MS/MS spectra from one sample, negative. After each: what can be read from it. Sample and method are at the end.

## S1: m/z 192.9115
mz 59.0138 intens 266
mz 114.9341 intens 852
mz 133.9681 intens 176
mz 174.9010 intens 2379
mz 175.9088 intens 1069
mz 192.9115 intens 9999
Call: Likely inorganic or metal-containing ion. RT = 5.3 min Collision energy 40.

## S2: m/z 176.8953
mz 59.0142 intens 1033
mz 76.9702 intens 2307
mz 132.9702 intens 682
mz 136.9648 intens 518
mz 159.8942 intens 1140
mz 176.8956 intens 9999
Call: Likely inorganic or metal-containing ion. RT = 5.3 min Collision energy 40.

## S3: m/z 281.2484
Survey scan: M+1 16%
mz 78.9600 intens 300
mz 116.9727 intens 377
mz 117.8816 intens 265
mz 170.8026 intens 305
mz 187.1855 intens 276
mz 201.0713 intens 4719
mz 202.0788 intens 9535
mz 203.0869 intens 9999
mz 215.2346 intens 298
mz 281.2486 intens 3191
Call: The ion is C18H33O2-. Some main peaks are unassigned, so the spectrum may be mixed. RT = 5.2 min Collision energy 40.

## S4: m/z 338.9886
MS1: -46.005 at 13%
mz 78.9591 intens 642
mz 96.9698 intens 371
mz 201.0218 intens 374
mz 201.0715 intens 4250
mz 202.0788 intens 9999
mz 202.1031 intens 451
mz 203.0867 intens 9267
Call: Ion formula probably C6H13O12P2-. Some main peaks are unassigned, so the spectrum may be mixed. RT = 5.2 min Collision energy 50.

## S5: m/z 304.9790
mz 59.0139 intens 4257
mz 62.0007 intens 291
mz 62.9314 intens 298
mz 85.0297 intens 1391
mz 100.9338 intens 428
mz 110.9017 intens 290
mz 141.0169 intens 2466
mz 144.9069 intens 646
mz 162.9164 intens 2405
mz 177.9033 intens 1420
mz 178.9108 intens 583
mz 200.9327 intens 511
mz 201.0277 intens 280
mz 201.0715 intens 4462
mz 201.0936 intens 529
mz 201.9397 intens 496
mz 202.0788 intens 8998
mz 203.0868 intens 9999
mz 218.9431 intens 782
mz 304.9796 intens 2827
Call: No confident formula. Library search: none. RT = 5.3 min Collision energy 40.

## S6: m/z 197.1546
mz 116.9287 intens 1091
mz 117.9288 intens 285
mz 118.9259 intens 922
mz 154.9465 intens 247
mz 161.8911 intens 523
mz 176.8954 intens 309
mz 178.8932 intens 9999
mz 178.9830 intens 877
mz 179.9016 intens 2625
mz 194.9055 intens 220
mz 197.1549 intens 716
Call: Ion formula probably C12H21O2-. The spectrum may be mixed. RT = 5.2 min Collision energy 40.

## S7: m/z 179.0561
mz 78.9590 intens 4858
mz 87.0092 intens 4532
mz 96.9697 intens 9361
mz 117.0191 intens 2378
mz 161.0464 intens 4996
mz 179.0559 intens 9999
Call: Ion formula probably C6H11O6-. The spectrum may be mixed. RT = 5.3 min Collision energy 30.

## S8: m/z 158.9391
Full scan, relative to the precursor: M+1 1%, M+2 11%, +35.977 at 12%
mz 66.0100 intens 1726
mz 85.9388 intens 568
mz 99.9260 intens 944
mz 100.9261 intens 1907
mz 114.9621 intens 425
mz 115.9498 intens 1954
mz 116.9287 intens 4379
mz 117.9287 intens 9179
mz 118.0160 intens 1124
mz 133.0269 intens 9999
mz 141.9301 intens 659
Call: Likely inorganic or metal-containing ion. RT = 5.2 min Collision energy 40.

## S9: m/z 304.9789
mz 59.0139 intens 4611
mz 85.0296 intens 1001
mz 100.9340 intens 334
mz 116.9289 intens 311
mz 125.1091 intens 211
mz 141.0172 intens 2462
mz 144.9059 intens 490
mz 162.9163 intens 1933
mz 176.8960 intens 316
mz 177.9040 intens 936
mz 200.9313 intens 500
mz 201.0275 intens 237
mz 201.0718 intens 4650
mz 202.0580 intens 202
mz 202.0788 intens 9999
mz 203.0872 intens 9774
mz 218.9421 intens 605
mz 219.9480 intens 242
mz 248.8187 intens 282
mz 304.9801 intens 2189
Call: No confident formula. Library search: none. The spectrum may be mixed. RT = 5.2 min Collision energy 40.

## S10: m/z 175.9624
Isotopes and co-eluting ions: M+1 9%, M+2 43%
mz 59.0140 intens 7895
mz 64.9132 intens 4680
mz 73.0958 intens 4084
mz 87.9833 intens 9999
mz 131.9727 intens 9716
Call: Likely inorganic or metal-containing ion. RT = 5.2 min Collision energy 40.

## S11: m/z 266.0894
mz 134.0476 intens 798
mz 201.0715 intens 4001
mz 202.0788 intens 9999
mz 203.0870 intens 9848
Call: Ion formula probably C10H12N5O4-. Some main peaks are unassigned, so the spectrum may be mixed. RT = 5.3 min Collision energy 50.

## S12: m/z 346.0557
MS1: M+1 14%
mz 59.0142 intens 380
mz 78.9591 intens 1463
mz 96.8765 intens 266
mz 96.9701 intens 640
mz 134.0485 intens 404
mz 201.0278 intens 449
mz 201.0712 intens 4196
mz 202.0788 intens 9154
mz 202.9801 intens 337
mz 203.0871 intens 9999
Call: Ion formula probably C10H13N5O7P-. Some main peaks are unassigned, so the spectrum may be mixed. RT = 5.3 min Collision energy 50.

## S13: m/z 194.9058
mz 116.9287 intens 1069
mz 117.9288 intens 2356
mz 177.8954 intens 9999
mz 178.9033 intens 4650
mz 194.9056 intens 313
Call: Likely inorganic or metal-containing ion. RT = 5.2 min Collision energy 40.

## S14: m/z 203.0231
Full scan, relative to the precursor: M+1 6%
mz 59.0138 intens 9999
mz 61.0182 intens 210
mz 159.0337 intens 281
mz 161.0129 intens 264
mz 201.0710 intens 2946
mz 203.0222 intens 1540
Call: Formula candidates: C4H11O7S- (46% of fragment height). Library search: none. RT = 5.2 min Collision energy 40.

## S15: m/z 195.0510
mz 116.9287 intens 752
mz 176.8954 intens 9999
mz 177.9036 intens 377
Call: Ion formula probably C6H11O7-. The spectrum may be mixed. RT = 5.2 min Collision energy 30.

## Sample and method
MS platform: Thermo Orbitrap Exploris 120
Preparation in this study: Cells extracted with cold 80% methanol, sonicated, dried under nitrogen and reconstituted. HILIC ( Atlantis Premier BEH Z-HILIC) on Orbitrap Exploris 120, negative ESI, m/z 70-1050, MS2 HCD.
Sample metadata: run type: pooled QC; chromatography: HILIC; Atlantis Premier BEH Z-HILIC Column (2.1 × 100 mm, 1.7 μm); material: Colon
Title: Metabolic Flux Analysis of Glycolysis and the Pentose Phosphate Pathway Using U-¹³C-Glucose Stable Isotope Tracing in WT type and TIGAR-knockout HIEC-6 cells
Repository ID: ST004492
